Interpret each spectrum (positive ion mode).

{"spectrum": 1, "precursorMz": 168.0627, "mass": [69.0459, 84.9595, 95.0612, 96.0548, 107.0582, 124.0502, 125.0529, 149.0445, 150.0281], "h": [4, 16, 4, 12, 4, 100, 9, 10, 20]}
Tentatively 4-acetamidobutanoate, CC(=O)NCCCC(=O)O (C6H11NO3, [M+Na]+). Another ion of the same compound would help confirm this. RT 0.4 min.

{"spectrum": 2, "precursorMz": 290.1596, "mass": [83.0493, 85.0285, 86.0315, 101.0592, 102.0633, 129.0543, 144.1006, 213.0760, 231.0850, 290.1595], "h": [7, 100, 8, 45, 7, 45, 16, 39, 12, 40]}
Tentatively the lipid CAR 6:1;O2 (C13H23NO6, [M+H]+). RT 0.7 min.
Peaks:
83.0493 C5H7O+
85.0285 C4H5O2+
101.0592 C5H9O2+ loss of C8H15NO4
129.0543 C6H9O3+ loss of C7H15NO3
144.1006 C7H14NO2+ loss of C6H10O4
213.0760 C10H13O5+ loss of C3H11NO
231.0850 C10H15O6+ loss of C3H9N
290.1595 precursor

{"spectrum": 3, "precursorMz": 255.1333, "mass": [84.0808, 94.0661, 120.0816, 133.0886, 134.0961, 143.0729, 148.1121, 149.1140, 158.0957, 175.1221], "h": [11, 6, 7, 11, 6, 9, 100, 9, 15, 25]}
Ion C12H19N2O4+, likely [M+H]+ of C12H18N2O4; structure open. RT 0.8 min.
Peaks:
84.0808 C5H10N+ loss of C7H9NO4
94.0661 C6H8N+ loss of C6H11NO4
120.0816 C8H10N+ loss of C4H9NO4
134.0961 C9H12N+ loss of C3H7NO4
148.1121 C10H14N+ loss of C2H5NO4
158.0957 C11H12N+ loss of CH7NO4
175.1221 C11H15N2+ loss of CH4O4
Chance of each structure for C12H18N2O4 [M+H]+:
pyrraline, NC(CCCCn1c(C=O)ccc1CO)C(=O)O (0.30)
other (0.70)

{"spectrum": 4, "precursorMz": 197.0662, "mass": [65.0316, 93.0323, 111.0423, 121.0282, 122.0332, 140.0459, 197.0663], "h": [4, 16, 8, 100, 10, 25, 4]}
The ion is C9H10NO4+. What was isolated is the M+1 isotope of that ion. RT 0.9 min.

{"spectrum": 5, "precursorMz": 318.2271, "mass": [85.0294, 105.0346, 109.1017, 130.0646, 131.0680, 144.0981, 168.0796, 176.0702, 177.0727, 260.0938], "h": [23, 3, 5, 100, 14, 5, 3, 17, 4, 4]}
Tentative formulas, best first: C16H32NO5+ (score 0.43, explains 59%). By mass alone: 85.0294 C4H5O2+. RT 2.9 min.

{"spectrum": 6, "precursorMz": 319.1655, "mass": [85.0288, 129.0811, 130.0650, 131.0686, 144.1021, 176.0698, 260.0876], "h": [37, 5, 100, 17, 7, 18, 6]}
Tentatively C[N+](C)(C)CC(CC(=O)[O-])OC(=O)Cc1c[nH]c2ccccc12 (C17H22N2O4, [M+H]+). RT 2.9 min.
Peaks:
85.0288 C4H5O2+
130.0650 C9H8N+ loss of C8H15NO4
144.1021 C7H14NO2+ loss of C10H9NO2
176.0698 C10H10NO2+ loss of C7H13NO2
Chance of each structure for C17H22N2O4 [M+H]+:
C[N+](C)(C)CC(CC(=O)[O-])OC(=O)Cc1c[nH]c2ccccc12 (0.64)
other (0.36)

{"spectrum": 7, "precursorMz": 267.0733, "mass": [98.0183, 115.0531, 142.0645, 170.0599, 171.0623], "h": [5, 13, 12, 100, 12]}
Tentative composition C13H12N2NaO3+. RT 3.4 min.
Peaks:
142.0645 C10H8N+ loss of C3H4NNaO3
170.0599 C11H8NO+ loss of C2H4NNaO2
Chance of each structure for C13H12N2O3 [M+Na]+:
2-[3-(1H-indol-2-yl)prop-2-enoylamino]acetic acid, O=C(O)CNC(=O)C=Cc1cc2ccccc2[nH]1 (0.15)
Indolyl-3-acryloylglycine, O=C(O)CNC(=O)C=Cc1c[nH]c2ccccc12 (0.05)
other (0.80)

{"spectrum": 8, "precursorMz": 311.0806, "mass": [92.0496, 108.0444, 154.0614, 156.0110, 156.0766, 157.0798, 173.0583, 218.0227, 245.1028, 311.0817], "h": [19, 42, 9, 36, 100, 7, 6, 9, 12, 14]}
Likely Sulfadimethoxine, COc1cc(NS(=O)(=O)c2ccc(N)cc2)nc(OC)n1 (C12H14N4O4S, [M+H]+). RT 3.9 min.
Peaks:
92.0496 C6H6N+ from *c1ccc(N)cc1
108.0444 C6H6NO+
154.0614 C6H8N3O2+ from *Nc1cc(OC)nc(OC)n1
156.0110 C6H6NO2S+ from *S(=O)(=O)c1ccc(N)cc1
156.0766 C6H10N3O2+ from *Nc1cc(OC)nc(OC)n1
218.0227 C6H8N3O4S+ from *S(=O)(=O)Nc1cc(OC)nc(OC)n1
245.1028 C12H13N4O2+ loss of H2O2S
311.0817 precursor
Chance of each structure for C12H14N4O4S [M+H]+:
Sulfadimethoxine, COc1cc(NS(=O)(=O)c2ccc(N)cc2)nc(OC)n1 (0.79)
sulphamoprine, COc1cc(OC)nc(NS(=O)(=O)c2ccc(N)cc2)n1 (0.09)
Sulfadoxine, COc1ncnc(NS(=O)(=O)c2ccc(N)cc2)c1OC (0.05)
other (0.07)

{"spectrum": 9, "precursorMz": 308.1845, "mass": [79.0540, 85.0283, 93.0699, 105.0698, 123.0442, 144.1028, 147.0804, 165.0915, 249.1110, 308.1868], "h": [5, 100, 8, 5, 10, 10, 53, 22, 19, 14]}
Ion C17H26NO4+, likely [M+H]+ of C17H25NO4; structure open. RT 4.0 min.
Peaks:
79.0540 C6H7+
85.0283 C4H5O2+
93.0699 C7H9+
105.0698 C8H9+
123.0442 C7H7O2+ loss of C10H19NO2
144.1028 C7H14NO2+ loss of C10H12O2
147.0804 C10H11O+ loss of C7H15NO3
165.0915 C10H13O2+ loss of C7H13NO2
249.1110 C14H17O4+ loss of C3H9N
308.1868 precursor

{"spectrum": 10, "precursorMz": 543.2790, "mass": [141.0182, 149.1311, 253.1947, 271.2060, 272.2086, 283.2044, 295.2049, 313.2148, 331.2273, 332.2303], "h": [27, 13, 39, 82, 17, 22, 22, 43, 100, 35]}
Tentatively Cortolone-3-glucuronide, CC12CC(OC3OC(C(=O)O)C(O)C(O)C3O)CCC1CCC1C2C(=O)CC2(C)C1CCC2(O)C(O)CO or a related isomer (C27H42O11, [M+H]+). RT 4.0 min.
Peaks:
141.0182 C6H5O4+
149.1311 C11H17+
253.1947 C19H25+
271.2060 C19H27O+
283.2044 C20H27O+
295.2049 C21H27O+
313.2148 C21H29O2+
331.2273 C21H31O3+
Chance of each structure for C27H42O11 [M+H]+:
CC12CCC(OC3OC(C(=O)O)C(O)C(O)C3O)CC1CCC1C2C(=O)CC2(C)C1CCC2(O)C(O)CO (0.23)
Cortolone-3-glucuronide, CC12CC(OC3OC(C(=O)O)C(O)C(O)C3O)CCC1CCC1C2C(=O)CC2(C)C1CCC2(O)C(O)CO (0.13)
CC12CCC(O)CC1CCC1C2C(O)CC2(C)C1CCC2(O)C(=O)COC1OC(C(=O)O)C(O)C(O)C1O (0.05)
other (0.59)

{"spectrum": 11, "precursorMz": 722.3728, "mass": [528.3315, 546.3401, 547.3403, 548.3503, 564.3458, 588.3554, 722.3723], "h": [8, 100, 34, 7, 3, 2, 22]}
Ion C35H57NNaO13+, likely [M+Na]+ of C35H57NO13; structure open. Another ion of the same compound would help confirm this. RT 4.3 min.
Peaks:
546.3401 C29H49NNaO7+ loss of C6H8O6
548.3503 C29H51NNaO7+ loss of C6H6O6
722.3723 precursor

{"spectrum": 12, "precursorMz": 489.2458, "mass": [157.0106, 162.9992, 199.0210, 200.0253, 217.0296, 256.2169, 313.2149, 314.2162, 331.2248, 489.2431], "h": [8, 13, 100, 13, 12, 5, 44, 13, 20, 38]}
Likely Androsterone glucuronide, CC12CCC3C(CCC4CC(OC5OC(C(=O)O)C(O)C(O)C5O)CCC43C)C1CCC2=O or a close isomer (C25H38O8, [M+Na]+). RT 4.8 min.
Peaks:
157.0106 C4H6NaO5+
162.9992 C6H4NaO4+
199.0210 C6H8NaO6+
489.2431 precursor
Chance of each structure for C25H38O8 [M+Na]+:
Androsterone glucuronide, CC12CCC3C(CCC4CC(OC5OC(C(=O)O)C(O)C(O)C5O)CCC43C)C1CCC2=O (0.90)
5alpha-dihydrotestosterone 17-O-(beta-glucuronate), CC12CCC(=O)CC1CCC1C2CCC2(C)C(OC3OC(C(=O)O)C(O)C(O)C3O)CCC12 (0.05)
other (0.05)

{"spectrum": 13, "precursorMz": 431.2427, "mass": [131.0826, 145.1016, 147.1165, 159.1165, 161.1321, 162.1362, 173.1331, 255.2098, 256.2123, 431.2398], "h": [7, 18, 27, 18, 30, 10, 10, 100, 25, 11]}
Likely Androsterone glucuronide, CC12CCC3C(CCC4CC(OC5OC(C(=O)O)C(O)C(O)C5O)CCC43C)C1CCC2=O or a close isomer (C25H38O8, [M+H-2H2O]+). Likely class: Steroids and steroid derivatives. RT 4.8 min.
Peaks:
145.1016 C11H13+
147.1165 C11H15+
159.1165 C12H15+
161.1321 C12H17+
173.1331 C13H17+
255.2098 C19H27+ loss of C6H8O6
431.2398 precursor
Chance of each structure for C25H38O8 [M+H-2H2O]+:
Androsterone glucuronide, CC12CCC3C(CCC4CC(OC5OC(C(=O)O)C(O)C(O)C5O)CCC43C)C1CCC2=O (0.82)
5alpha-dihydrotestosterone 17-O-(beta-glucuronate), CC12CCC(=O)CC1CCC1C2CCC2(C)C(OC3OC(C(=O)O)C(O)C(O)C3O)CCC12 (0.06)
other (0.12)

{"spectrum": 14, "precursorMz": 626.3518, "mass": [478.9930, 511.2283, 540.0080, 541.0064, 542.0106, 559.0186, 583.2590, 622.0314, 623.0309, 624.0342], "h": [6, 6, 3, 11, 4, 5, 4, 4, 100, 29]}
Tentative composition C32H52NO11+. This scan alone may not settle the call. Some main peaks are unassigned, so the spectrum may be mixed. RT 4.9 min.

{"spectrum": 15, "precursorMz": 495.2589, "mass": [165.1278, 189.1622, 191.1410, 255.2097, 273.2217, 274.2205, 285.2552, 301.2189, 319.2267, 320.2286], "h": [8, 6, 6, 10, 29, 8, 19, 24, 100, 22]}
Tentative composition C26H39O9+. RT 5.1 min.
Peaks:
165.1278 C11H17O+
189.1622 C14H21+
191.1410 C13H19O+
255.2097 C19H27+
273.2217 C19H29O+
285.2552 C21H33+
301.2189 C20H29O2+ loss of C6H10O7
319.2267 C20H31O3+ loss of C6H8O6
Chance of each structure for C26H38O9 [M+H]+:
CC12CCC3C(CCC4C(C)(C(=O)OC5OC(C(=O)O)C(O)C(O)C5O)CCCC34C)(CC1=O)C2 (in silico) (0.11)
other (0.89)

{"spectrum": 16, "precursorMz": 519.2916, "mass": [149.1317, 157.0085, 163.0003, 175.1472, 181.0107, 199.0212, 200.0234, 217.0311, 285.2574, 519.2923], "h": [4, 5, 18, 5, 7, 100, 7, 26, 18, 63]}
Likely Pregnanediol glucuronide, CC(O)C1CCC2C3CCC4CC(OC5OC(C(=O)O)C(O)C(O)C5O)CCC4(C)C3CCC12C or a close isomer (C27H44O8, [M+Na]+). Likely class: Steroids and steroid derivatives. RT 5.1 min.
Peaks:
163.0003 C6H4NaO4+
181.0107 C6H6NaO5+
217.0311 C6H10NaO7+
519.2923 precursor
Chance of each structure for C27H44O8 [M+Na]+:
Pregnanediol glucuronide, CC(O)C1CCC2C3CCC4CC(OC5OC(C(=O)O)C(O)C(O)C5O)CCC4(C)C3CCC12C (0.72)
other (0.28)

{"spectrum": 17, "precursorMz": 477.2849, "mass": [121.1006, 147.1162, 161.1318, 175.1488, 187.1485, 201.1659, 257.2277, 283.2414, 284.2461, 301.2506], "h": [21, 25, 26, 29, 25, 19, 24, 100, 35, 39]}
Tentative composition C27H41O7+. Likely class: Steroids and steroid derivatives. RT 5.2 min.
Peaks:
121.1006 C9H13+
147.1162 C11H15+
161.1318 C12H17+
175.1488 C13H19+
187.1485 C14H19+
201.1659 C15H21+
257.2277 C19H29+
283.2414 C21H31+ loss of C6H10O7
301.2506 C21H33O+ loss of C6H8O6

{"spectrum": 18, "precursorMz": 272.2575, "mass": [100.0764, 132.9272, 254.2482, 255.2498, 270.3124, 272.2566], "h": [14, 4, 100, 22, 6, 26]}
Ion C16H34NO2+, likely [M+H]+ of C16H33NO2; structure open. RT 5.4 min.
Peaks:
100.0764 C5H10NO+ loss of C11H24O
254.2482 C16H32NO+ loss of H2O
272.2566 precursor
Chance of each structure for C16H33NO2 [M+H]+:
CCCCCCCCCCCCN1CCOC(O)C1 (in silico) (0.11)
other (0.89)

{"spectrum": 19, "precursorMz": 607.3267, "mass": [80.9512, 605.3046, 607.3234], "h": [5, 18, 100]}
Tentative composition C34H48NaO8+. RT 7.5 min.

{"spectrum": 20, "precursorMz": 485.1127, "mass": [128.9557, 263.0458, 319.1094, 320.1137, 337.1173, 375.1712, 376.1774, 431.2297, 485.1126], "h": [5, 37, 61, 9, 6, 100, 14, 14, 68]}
Tentative composition C23H21F3N2NaO3S+. Another ion of the same compound would help confirm this. RT 7.8 min.

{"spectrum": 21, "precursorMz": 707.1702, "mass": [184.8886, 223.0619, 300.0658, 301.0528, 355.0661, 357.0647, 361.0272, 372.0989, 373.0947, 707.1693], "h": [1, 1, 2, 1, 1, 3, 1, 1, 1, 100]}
Reads as siloxane background ion. This scan alone may not settle the call. RT 9.6 min.

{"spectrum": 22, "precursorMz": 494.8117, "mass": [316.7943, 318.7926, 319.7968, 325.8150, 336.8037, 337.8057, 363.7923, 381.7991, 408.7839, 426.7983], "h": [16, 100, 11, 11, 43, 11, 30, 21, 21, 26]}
Reads as inorganic or metal-containing ion. RT 10.8 min.

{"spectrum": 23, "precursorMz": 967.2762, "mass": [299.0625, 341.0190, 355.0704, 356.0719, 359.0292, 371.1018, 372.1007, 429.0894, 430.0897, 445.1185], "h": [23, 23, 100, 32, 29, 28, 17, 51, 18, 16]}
Reads as siloxane background ion. RT 11.0 min.

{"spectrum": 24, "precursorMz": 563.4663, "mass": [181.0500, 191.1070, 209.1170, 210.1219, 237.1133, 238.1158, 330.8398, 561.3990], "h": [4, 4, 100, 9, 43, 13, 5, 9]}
Ion C35H63O5+, likely [M+H]+ of C35H62O5; structure open. This scan alone may not settle the call. RT 11.1 min.
Peaks:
181.0500 C9H9O4+
191.1070 C12H15O2+
209.1170 C12H17O3+
237.1133 C13H17O4+

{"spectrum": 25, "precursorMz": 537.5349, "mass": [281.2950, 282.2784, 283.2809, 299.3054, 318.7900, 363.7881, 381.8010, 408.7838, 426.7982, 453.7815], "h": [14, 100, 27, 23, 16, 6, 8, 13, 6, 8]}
Tentatively N-[2-(hexadecanoylamino)ethyl]hexadecanamide, CCCCCCCCCCCCCCCC(=O)NCCNC(=O)CCCCCCCCCCCCCCC or a related isomer (C34H68N2O2, [M+H]+). Likely class: Fatty Acyls. RT 11.4 min.
Peaks:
281.2950 C18H37N2+
282.2784 C18H36NO+
299.3054 C18H39N2O+
Chance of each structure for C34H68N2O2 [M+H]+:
N-[2-(hexadecanoylamino)ethyl]hexadecanamide, CCCCCCCCCCCCCCCC(=O)NCCNC(=O)CCCCCCCCCCCCCCC (0.66)
other (0.34)

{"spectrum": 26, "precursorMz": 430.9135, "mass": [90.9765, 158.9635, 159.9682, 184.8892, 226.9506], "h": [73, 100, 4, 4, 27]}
Reads as inorganic or metal-containing ion. RT 12.1 min.

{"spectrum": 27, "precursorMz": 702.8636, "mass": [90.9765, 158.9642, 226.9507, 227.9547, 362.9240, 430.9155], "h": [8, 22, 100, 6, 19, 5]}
Probably not a sample metabolite as such: salt cluster ion, C7H14O21P2Na9+. RT 12.1 min.

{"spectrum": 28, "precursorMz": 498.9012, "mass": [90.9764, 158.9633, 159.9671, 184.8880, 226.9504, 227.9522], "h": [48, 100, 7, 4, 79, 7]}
Probably not a sample metabolite as such: salt cluster ion, C7H3O10F6Na6+. RT 12.2 min.

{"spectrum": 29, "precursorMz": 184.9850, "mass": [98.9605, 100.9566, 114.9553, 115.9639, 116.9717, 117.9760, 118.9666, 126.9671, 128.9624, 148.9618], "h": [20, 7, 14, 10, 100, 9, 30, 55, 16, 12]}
Reads as inorganic or metal-containing ion. RT 12.2 min.

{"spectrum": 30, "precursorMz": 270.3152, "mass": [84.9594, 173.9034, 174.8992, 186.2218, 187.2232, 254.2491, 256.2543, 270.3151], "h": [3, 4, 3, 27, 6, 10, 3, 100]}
The ion is C18H40N+. This scan alone may not settle the call. RT 12.2 min.

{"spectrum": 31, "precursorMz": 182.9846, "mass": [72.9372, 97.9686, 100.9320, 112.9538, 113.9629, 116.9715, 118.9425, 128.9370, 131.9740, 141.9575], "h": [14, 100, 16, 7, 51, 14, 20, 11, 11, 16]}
Reads as inorganic or metal-containing ion. RT 12.3 min.

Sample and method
Organism: Homo sapiens
MS platform: maXis
Preparation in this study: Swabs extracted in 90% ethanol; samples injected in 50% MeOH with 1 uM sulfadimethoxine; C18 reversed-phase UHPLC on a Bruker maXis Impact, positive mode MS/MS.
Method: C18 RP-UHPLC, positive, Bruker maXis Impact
Material: urine
Clinical group: pregnant
Treatment: after probiotic supplement
Title: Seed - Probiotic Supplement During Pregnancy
